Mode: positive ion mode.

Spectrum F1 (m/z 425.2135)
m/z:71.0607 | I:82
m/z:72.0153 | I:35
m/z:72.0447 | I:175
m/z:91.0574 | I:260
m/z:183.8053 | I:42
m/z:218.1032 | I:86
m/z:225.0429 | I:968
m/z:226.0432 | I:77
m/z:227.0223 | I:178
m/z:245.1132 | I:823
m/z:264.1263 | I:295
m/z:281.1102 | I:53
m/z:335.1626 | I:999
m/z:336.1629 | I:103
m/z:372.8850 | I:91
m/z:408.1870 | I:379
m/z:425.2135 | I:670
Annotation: Precursor loses NH3 to 408.1870. Formula: undetermined. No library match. RT = 10.2 min

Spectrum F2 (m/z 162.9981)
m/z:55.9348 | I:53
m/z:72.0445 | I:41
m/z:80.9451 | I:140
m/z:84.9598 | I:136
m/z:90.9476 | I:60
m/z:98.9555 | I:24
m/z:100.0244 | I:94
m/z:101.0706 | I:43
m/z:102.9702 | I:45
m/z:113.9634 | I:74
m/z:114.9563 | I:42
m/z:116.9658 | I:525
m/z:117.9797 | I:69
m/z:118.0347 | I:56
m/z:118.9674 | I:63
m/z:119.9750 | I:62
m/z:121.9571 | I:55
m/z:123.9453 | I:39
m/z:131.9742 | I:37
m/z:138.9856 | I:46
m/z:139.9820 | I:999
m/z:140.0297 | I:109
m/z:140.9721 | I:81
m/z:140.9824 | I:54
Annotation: Likely inorganic or metal-containing ion. Confidence 0.80. RT = 10.1 min

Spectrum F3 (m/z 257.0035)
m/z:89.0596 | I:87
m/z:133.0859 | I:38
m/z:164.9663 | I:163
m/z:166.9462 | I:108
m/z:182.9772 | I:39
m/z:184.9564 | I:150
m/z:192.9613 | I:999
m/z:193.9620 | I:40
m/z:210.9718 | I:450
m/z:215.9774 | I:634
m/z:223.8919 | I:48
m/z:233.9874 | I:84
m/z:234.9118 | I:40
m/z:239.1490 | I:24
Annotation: Likely inorganic or metal-containing ion. Confidence 0.80. RT = 10.1 min

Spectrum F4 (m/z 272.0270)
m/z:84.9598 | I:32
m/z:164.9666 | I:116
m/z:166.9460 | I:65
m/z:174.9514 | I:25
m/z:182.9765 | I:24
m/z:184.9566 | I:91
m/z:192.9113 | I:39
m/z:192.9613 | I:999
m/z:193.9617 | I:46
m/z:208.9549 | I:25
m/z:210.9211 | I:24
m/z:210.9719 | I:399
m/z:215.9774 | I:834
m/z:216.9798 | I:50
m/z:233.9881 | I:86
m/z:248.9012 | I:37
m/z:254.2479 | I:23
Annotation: Likely inorganic or metal-containing ion. Confidence 0.80. RT = 10.1 min

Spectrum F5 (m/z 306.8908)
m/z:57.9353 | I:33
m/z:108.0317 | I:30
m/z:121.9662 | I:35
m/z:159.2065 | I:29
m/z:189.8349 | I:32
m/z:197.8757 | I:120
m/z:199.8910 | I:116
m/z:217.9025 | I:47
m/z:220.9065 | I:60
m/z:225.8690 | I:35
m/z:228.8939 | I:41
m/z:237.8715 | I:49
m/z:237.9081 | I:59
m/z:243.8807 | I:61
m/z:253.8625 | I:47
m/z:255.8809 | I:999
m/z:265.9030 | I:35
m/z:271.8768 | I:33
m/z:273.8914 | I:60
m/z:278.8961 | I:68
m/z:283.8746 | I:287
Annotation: Likely inorganic or metal-containing ion. Confidence 0.80. RT = 10.1 min

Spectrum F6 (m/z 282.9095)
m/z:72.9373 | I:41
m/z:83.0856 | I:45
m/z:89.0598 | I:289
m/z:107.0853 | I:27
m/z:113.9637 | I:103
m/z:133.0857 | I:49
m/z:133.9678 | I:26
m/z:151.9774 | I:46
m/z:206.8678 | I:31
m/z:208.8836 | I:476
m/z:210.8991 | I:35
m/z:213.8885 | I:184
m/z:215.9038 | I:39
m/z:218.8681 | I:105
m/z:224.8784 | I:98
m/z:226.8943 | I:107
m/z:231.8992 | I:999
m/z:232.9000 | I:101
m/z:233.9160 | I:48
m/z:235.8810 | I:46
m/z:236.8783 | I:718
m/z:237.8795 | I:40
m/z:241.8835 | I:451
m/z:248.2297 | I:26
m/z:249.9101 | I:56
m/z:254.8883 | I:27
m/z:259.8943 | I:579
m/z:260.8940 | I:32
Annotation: Likely inorganic or metal-containing ion. Confidence 0.80. RT = 10.2 min

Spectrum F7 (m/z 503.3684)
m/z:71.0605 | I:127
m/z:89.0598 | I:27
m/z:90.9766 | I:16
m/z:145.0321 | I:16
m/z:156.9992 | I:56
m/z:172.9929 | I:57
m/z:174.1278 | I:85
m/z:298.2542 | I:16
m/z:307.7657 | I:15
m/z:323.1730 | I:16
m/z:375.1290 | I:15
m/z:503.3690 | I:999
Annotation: Formula: undetermined. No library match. RT = 10.3 min

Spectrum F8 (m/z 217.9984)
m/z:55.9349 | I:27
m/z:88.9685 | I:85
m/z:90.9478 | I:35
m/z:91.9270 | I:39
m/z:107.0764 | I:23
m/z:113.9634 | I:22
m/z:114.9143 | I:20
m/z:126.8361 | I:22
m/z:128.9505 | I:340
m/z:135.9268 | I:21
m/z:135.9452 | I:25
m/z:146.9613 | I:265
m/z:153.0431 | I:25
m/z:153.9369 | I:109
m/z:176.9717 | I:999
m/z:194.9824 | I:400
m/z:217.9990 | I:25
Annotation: Likely inorganic or metal-containing ion. Confidence 0.80. RT = 10.3 min

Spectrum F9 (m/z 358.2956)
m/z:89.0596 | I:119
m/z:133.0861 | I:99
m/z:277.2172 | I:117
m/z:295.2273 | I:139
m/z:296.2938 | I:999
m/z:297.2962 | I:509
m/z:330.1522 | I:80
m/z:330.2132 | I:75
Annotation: Formula: undetermined. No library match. RT = 10.3 min

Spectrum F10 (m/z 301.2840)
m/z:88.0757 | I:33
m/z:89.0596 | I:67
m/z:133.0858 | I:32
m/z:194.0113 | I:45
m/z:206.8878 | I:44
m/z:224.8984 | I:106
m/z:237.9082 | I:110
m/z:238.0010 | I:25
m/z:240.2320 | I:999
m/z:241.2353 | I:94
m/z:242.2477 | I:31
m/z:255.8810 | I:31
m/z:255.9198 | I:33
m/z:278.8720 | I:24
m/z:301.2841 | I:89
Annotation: Ranked ion formulas (unconfirmed): C17H37N2O2+ (39% of fragment height). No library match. RT = 10.2 min

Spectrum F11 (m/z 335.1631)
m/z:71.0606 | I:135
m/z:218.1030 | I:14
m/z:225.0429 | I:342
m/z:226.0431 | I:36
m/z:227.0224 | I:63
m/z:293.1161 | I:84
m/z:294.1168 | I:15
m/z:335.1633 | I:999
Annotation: Likely siloxane background ion. Confidence 0.95. RT = 10.1 min

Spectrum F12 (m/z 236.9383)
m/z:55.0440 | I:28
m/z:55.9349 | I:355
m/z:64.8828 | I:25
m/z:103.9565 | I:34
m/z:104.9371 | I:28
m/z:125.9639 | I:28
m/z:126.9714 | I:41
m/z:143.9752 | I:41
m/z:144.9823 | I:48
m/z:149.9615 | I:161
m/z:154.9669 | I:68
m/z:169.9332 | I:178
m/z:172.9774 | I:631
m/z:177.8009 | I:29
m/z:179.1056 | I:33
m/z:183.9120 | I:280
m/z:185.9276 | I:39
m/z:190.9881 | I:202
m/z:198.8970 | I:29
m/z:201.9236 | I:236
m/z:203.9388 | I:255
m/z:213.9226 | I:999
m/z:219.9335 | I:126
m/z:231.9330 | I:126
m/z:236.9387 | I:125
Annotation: Likely inorganic or metal-containing ion. Confidence 0.80. RT = 10.3 min

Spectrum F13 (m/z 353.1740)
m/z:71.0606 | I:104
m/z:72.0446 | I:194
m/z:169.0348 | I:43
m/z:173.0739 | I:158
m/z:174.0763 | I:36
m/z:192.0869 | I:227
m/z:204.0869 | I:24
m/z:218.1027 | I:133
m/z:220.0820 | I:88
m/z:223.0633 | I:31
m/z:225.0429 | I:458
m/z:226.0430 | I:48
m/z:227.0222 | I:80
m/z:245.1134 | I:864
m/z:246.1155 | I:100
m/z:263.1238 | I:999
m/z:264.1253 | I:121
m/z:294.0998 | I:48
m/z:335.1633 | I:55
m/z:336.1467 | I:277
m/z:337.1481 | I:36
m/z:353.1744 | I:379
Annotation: Formula: undetermined. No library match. RT = 10.1 min

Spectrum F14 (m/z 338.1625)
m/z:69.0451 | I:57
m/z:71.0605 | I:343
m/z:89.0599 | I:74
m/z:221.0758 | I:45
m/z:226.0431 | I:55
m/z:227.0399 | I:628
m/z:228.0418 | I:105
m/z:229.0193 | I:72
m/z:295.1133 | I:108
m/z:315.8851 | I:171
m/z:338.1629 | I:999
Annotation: Formula: undetermined. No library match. RT = 10.2 min

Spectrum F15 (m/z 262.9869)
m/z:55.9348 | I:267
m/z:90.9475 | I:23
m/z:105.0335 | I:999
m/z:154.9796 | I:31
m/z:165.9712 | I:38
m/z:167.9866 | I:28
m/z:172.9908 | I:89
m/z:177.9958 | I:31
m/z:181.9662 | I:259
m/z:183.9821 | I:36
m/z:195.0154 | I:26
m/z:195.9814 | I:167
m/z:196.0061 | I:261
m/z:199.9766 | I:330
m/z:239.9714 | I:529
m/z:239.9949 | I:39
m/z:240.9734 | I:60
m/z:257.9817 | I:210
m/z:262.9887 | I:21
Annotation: Likely inorganic or metal-containing ion. Confidence 0.80. RT = 10.2 min

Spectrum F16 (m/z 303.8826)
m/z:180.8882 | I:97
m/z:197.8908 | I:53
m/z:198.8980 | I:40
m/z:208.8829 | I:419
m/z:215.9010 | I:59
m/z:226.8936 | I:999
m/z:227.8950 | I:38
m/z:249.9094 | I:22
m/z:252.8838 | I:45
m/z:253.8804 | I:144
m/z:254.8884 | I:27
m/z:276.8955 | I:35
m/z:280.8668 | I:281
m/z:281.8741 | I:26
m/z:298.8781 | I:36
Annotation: Likely inorganic or metal-containing ion. Confidence 0.80. RT = 10.1 min

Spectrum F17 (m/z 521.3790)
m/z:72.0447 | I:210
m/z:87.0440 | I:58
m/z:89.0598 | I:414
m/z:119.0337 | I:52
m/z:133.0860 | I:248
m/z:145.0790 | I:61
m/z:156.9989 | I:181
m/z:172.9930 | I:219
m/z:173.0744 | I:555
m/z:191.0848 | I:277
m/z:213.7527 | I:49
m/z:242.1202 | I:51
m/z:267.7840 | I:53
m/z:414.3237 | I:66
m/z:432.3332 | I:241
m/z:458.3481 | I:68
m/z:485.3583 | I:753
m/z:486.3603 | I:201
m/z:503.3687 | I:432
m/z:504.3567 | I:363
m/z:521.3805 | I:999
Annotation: Precursor loses H2O to 503.3687, 2 H2O to 485.3583. Formula: undetermined. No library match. RT = 10.3 min

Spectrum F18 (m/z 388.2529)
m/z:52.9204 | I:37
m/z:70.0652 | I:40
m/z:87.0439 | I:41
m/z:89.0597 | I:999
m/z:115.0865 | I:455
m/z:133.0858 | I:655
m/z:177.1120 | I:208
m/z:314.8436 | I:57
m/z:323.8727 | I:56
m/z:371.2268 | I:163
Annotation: Precursor loses NH3 to 371.2268. [M+NH4]+ of C16H34O9; probably Octaethylene glycol, OCCOCCOCCOCCOCCOCCOCCOCCO or a near isomer. Class: Organooxygen compounds. Confidence 0.89. RT = 10.2 min.
Candidates for C16H34O9 [M+NH4]+, with the chance of each: 44% Octaethylene glycol, OCCOCCOCCOCCOCCOCCOCCOCCO; 56% not listed

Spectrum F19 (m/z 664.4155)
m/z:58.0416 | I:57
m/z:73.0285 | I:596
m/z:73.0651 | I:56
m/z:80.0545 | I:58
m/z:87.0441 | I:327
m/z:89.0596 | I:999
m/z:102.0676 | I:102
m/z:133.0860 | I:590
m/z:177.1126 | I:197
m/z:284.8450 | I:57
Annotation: Ranked ion formulas (unconfirmed): C33H63NO10P+ (90% of fragment height). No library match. RT = 10.3 min

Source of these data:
Mass spectrometer: Q Exactive
Run details: run type: blank; method: Luna 1.6 um C18 PS
Title: NIST Standard Reference Material Human Serum - Column Comparability
Repository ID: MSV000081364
